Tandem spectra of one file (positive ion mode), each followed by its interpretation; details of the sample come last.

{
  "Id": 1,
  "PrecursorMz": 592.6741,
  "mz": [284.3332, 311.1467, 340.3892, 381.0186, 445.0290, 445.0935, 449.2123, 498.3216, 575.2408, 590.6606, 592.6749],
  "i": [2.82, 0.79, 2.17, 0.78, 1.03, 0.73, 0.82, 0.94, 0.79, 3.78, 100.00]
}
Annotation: Ion formula C41H86N+; adduct and structure open. This scan alone may not settle the call. Observed at 7.7 min.

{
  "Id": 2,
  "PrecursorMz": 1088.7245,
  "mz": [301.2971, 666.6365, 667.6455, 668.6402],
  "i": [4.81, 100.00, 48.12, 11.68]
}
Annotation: Tentative composition C54H107NO18P+. Class: Sphingolipids. Observed at 8.0 min.
Ranked candidates for C54H106NO18P [M+H]+: MIPC t18:0/24:0, CCCCCCCCCCCCCCCCCCCCCCC(O)C(=O)NC(COP(=O)(O)OC1C(O)C(O)C(O)C(O)C1OC1OC(CO)C(O)C(O)C1O)C(O)C(O)CCCCCCCCCCCCCC 0.16 | something else 0.84

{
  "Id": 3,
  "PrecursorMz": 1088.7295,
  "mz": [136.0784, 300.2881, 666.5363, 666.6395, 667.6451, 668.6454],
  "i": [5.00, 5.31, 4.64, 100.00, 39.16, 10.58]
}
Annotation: Tentative composition C54H107NO18P+. Class: Sphingolipids. Observed at 8.0 min.
Ranked candidates for C54H106NO18P [M+H]+: MIPC t18:0/24:0, CCCCCCCCCCCCCCCCCCCCCCC(O)C(=O)NC(COP(=O)(O)OC1C(O)C(O)C(O)C(O)C1OC1OC(CO)C(O)C(O)C1O)C(O)C(O)CCCCCCCCCCCCCC 0.16 | something else 0.84
Annotated peaks: 666.6395 C42H84NO4+

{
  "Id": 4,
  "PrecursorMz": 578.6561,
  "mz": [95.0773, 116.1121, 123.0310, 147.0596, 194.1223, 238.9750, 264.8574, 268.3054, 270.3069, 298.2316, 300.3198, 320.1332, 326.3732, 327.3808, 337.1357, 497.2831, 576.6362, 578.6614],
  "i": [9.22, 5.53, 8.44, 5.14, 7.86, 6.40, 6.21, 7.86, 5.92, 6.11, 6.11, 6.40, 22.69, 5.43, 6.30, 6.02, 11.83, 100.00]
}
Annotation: Tentative composition C40H84N+. This scan alone may not settle the call. Observed at 8.3 min.

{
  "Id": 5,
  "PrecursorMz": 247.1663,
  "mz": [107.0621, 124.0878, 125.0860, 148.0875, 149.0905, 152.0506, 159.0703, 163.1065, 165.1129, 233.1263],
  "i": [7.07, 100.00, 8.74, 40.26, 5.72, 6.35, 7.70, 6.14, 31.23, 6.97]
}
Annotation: Tentative composition C12H19N6+. This scan alone may not settle the call. Observed at 8.5 min.
Annotated peaks: 165.1129 C8H13N4+ (loss of C4H6N2) | 148.0875 C8H10N3+ (loss of C4H9N3) | 124.0878 C6H10N3+

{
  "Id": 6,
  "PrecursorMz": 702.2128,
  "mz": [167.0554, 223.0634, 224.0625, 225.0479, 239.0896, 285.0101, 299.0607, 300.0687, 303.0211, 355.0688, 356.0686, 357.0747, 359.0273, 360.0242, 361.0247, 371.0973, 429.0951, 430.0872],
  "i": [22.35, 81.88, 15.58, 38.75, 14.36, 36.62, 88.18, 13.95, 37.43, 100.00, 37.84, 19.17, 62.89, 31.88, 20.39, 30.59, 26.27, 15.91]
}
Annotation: Reads as siloxane background ion. Observed at 8.7 min.

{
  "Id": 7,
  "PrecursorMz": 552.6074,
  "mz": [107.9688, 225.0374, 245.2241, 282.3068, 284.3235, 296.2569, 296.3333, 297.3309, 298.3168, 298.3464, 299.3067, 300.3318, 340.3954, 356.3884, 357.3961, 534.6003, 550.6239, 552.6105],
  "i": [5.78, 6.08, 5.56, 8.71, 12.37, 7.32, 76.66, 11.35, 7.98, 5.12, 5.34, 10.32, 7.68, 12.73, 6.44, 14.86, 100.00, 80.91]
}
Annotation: Tentative composition C37H78NO+. Observed at 8.7 min.

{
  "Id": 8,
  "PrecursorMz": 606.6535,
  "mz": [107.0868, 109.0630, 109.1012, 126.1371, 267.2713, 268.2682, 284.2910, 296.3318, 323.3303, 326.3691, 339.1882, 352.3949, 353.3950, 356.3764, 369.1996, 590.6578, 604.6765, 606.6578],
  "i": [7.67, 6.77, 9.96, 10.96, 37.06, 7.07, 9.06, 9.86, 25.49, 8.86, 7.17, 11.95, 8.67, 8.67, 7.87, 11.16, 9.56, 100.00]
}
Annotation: Small ions: 109.1012 C8H13+, 107.0868 C8H11+. Observed at 8.8 min.

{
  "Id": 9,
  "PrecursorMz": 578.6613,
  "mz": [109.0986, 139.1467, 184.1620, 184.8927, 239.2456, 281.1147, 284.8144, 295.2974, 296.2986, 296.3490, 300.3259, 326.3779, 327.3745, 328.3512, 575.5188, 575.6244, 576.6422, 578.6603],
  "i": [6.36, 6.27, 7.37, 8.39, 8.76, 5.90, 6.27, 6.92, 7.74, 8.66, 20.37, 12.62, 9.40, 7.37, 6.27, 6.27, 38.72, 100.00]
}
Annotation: Tentative composition C40H84N+. Observed at 8.8 min.

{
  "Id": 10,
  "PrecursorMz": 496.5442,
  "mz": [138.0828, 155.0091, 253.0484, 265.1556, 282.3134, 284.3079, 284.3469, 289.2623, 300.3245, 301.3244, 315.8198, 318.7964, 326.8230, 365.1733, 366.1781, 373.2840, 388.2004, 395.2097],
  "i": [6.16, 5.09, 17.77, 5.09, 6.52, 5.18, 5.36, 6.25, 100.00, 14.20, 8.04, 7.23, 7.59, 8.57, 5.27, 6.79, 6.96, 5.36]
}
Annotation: Tentative composition C33H70NO+. Observed at 9.0 min.

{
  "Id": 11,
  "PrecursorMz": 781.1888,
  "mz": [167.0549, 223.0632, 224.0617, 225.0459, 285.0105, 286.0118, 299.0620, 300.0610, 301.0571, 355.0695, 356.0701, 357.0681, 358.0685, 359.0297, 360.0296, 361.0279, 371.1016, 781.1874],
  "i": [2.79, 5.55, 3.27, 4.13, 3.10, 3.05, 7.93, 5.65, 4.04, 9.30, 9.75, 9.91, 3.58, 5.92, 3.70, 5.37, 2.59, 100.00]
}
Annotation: Reads as siloxane background ion. Observed at 9.0 min.

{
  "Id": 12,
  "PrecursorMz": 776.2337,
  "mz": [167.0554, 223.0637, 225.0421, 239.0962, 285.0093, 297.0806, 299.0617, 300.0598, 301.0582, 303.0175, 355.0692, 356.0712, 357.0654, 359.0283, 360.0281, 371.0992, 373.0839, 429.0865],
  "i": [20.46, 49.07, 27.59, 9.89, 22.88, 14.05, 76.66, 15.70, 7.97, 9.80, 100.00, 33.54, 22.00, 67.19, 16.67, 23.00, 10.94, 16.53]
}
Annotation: Reads as siloxane background ion. Observed at 9.0 min.

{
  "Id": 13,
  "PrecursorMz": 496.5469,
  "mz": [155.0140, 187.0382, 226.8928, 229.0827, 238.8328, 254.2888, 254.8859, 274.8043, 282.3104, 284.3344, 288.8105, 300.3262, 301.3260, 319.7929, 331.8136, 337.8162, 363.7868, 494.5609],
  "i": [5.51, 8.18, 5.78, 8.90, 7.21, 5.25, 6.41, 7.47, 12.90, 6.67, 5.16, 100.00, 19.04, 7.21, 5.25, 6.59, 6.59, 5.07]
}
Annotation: Tentative composition C33H70NO+. This scan alone may not settle the call. Observed at 9.1 min.
Annotated peaks: 300.3262 C19H42NO+

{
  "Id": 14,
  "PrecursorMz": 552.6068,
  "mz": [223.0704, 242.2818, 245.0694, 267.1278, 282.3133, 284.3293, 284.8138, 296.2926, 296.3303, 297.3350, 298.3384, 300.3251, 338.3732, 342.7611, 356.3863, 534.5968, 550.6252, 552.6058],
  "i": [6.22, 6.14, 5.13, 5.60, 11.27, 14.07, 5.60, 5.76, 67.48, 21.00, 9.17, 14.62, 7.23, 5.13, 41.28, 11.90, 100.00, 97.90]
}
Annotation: Tentative composition C37H78NO+. Observed at 9.2 min.

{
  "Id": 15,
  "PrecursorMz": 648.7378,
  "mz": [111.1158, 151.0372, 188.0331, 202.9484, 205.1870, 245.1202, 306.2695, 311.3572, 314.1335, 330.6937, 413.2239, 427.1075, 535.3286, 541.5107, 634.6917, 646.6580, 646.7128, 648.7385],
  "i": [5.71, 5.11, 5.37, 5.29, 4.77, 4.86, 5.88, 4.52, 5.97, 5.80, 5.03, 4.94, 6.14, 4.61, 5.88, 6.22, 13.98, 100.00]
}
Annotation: Tentative composition C45H94N+. This scan alone may not settle the call. Observed at 9.2 min.

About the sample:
MS platform: maXis
Run type: blank
Method: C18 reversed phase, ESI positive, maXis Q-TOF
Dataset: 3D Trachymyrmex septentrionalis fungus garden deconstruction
